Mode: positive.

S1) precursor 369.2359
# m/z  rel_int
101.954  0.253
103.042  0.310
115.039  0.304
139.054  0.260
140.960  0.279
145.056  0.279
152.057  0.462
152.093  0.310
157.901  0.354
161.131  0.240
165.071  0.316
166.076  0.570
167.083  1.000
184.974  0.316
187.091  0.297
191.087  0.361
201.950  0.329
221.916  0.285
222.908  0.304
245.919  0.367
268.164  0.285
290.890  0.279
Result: Ion formula probably C26H29N2+. Some main peaks are unassigned, so the spectrum may be mixed. Observed at 288 s.

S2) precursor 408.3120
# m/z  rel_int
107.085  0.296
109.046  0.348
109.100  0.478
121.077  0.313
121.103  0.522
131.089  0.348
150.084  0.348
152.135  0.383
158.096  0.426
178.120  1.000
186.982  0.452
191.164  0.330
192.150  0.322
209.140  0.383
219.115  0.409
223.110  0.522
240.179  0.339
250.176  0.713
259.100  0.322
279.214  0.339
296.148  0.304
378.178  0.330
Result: Ion formula probably C24H42NO4+. Some main peaks are unassigned, so the spectrum may be mixed. Observed at 440 s.

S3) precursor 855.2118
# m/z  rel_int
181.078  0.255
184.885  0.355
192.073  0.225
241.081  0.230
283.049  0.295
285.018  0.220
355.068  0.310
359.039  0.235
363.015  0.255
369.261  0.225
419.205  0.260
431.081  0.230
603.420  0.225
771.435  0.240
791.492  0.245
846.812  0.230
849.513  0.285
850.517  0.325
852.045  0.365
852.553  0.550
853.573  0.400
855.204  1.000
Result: Likely siloxane background ion. This scan alone may not settle the call. Observed at 495 s.

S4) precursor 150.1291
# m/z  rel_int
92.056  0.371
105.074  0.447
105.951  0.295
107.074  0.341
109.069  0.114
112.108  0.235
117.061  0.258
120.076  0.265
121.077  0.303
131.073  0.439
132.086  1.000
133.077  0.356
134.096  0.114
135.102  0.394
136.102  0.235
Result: Ion formula probably C10H16N+. This scan alone may not settle the call. Some main peaks are unassigned, so the spectrum may be mixed. Observed at 511 s.

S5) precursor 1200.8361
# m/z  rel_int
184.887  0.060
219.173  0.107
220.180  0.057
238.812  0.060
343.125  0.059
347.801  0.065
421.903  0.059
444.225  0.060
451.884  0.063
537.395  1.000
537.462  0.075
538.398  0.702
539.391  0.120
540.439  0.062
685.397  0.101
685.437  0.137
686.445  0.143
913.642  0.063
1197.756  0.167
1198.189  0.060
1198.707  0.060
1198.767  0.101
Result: Ion formula probably C62H110N11O12+. Some main peaks are unassigned, so the spectrum may be mixed. Observed at 540 s.

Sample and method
Instrument: maXis
This injection: dose: 10 µM; extract: methanol; run type: standard
Study: NIH Pharmacologically Active Library
